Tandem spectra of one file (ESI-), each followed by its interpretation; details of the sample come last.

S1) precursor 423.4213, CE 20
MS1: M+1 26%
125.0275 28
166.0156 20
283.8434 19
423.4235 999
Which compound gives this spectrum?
Best ion formula, uncertain: C28H55O2-. A better scan would help confirm this. tR 345 s.

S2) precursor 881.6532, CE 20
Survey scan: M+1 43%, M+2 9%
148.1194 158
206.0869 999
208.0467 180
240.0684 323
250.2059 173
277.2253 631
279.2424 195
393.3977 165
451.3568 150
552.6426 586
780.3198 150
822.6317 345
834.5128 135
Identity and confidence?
Best ion formula, uncertain: C54H89O9-. A better scan would help confirm this. tR 339 s.

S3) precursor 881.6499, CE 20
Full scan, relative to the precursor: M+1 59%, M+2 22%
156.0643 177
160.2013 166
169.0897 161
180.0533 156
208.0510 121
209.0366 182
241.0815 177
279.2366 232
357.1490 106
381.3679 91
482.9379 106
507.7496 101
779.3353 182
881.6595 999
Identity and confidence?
Best ion formula, uncertain: C54H89O9-. A better scan would help confirm this. tR 340 s.

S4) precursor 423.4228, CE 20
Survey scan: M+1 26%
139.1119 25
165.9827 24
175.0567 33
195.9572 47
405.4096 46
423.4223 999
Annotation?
Best ion formula, uncertain: C28H55O2-. tR 344 s.

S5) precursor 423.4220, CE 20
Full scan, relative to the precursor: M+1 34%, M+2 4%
348.8158 15
389.9669 17
395.3860 25 C26H51O2- loss of C2H4
405.4099 23 C28H53O- loss of H2O
423.4183 999 C28H55O2- precursor
Identity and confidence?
Ion C28H55O2-, likely [M-H]- of C28H56O2; structure open. (p = 0.77). tR 347 s.
Ranked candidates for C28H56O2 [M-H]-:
- octacosanoate, CCCCCCCCCCCCCCCCCCCCCCCCCCCC(=O)O: 41%
- 4-decyl-5-methylheptadecanoic acid, CCCCCCCCCCCCC(C)C(CCCCCCCCCC)CCC(=O)O: 7%
- other: 52%

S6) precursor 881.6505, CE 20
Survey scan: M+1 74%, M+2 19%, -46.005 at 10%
176.8426 91
364.9228 91
381.3727 363 C25H49O2-
473.4533 252 C29H61O4-
727.5144 464 C44H71O8-
795.5937 101 C53H79O5- loss of CH10O4
797.5990 146 C49H81O8- loss of C5H8O
838.6691 217
850.6243 91
879.5265 116
881.6402 999
Best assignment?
Best ion formula, uncertain: C54H89O9-. A better scan would help confirm this. (p = 0.77). tR 342 s.

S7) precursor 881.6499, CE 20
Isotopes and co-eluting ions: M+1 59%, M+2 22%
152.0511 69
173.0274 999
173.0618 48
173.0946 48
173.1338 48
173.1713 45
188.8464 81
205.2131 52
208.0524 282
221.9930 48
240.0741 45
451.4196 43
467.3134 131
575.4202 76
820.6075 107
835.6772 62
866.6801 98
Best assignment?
Best ion formula, uncertain: C54H89O9-. A better scan would help confirm this. tR 340 s.

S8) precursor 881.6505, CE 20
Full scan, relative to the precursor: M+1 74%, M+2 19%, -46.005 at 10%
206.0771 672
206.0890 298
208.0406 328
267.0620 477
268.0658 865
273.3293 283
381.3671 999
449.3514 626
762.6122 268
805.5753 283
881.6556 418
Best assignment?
Best ion formula, uncertain: C54H89O9-. A better scan would help confirm this. Much of the strong signal is not assigned to this ion. tR 342 s.

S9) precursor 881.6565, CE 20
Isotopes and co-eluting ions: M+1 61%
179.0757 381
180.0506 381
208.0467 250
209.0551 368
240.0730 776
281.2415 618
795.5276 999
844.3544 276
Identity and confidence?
Best ion formula, uncertain: C54H89O9-. A better scan would help confirm this. tR 339 s.

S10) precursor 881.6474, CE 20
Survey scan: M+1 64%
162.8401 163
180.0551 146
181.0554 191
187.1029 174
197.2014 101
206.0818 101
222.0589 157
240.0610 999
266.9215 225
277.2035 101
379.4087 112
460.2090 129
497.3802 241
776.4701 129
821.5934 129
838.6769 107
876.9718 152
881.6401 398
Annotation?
Best ion formula, uncertain: C54H89O9-. A better scan would help confirm this. tR 340 s.

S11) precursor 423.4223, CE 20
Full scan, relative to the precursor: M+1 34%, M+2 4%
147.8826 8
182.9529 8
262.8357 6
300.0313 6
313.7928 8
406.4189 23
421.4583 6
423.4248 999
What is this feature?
Best ion formula, uncertain: C28H55O2-. tR 346 s.

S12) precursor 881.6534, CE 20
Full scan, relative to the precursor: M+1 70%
174.0562 124
206.0755 138
208.0367 861
209.0412 131
209.9142 282
277.2187 289 C18H29O2-
450.3548 324
779.3568 207
805.5921 386 C51H81O7- loss of C3H8O2
881.6540 999 C54H89O9- precursor
What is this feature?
[M+HCOO]- of C53H88O7; probably CCC=CCC=CCC=CCCCCCCCC(=O)OCC1OC(OC2CCC3(C)C(=CCC4C3CCC3(C)C(C(C)CCC(CC)C(C)C)CCC43)C2)C(O)C(O)C1O or a near isomer. A better scan would help confirm this. (p = 0.73). tR 341 s.
Ranked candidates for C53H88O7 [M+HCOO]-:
- CCC=CCC=CCC=CCCCCCCCC(=O)OCC1OC(OC2CCC3(C)C(=CCC4C3CCC3(C)C(C(C)CCC(CC)C(C)C)CCC43)C2)C(O)C(O)C1O: 25%
- other: 75%

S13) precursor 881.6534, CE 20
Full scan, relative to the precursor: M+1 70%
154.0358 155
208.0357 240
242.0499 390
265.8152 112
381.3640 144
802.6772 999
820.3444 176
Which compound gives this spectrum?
Best ion formula, uncertain: C54H89O9-. A better scan would help confirm this. tR 341 s.

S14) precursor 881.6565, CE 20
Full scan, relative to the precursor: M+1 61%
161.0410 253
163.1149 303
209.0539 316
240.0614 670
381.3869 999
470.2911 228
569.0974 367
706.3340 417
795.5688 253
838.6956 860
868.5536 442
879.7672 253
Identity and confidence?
Best ion formula, uncertain: C54H89O9-. A better scan would help confirm this. tR 339 s.

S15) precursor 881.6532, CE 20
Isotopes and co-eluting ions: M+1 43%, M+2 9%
184.8469 92
191.1005 199
208.0588 97
338.6683 87
500.3911 121
517.3872 917 C32H53O5-
827.4314 112
836.6918 102
881.6601 999 C54H89O9- precursor
Best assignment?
[M+HCOO]- of C53H88O7; probably CCC=CCC=CCC=CCCCCCCCC(=O)OCC1OC(OC2CCC3(C)C(=CCC4C3CCC3(C)C(C(C)CCC(CC)C(C)C)CCC43)C2)C(O)C(O)C1O or a near isomer. A better scan would help confirm this. (p = 0.73). tR 339 s.
Ranked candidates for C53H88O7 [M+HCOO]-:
- CCC=CCC=CCC=CCCCCCCCC(=O)OCC1OC(OC2CCC3(C)C(=CCC4C3CCC3(C)C(C(C)CCC(CC)C(C)C)CCC43)C2)C(O)C(O)C1O: 28%
- other: 72%

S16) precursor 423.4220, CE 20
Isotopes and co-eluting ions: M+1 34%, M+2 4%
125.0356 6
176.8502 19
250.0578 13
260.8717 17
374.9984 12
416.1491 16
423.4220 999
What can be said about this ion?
Best ion formula, uncertain: C28H55O2-. A better scan would help confirm this. tR 347 s.

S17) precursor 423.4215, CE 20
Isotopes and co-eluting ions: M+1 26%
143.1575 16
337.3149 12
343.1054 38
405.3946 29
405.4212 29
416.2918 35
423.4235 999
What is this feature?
Composition C28H55O2-; not identified further. A better scan would help confirm this. tR 344 s.

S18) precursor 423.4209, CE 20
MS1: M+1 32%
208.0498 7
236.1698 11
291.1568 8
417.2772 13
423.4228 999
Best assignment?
Best ion formula, uncertain: C28H55O2-. A better scan would help confirm this. tR 345 s.

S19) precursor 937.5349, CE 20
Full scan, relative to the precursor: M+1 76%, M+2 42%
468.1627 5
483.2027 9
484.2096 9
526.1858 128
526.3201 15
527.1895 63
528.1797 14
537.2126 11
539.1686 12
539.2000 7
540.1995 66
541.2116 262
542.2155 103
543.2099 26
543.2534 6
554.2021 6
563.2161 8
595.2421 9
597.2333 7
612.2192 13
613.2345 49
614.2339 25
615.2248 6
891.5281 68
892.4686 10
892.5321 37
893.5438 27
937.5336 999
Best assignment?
Mass differences fit CO2 to 893.5438, CH2O2 to 891.5281. No formula scored well. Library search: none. tR 335 s.

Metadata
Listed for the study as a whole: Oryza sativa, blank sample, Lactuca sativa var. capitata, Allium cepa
Instrument: Waters Xevo G2 Q-Tof
Sample metadata: tissue: leaf; organism: Laurus nobilis
Study: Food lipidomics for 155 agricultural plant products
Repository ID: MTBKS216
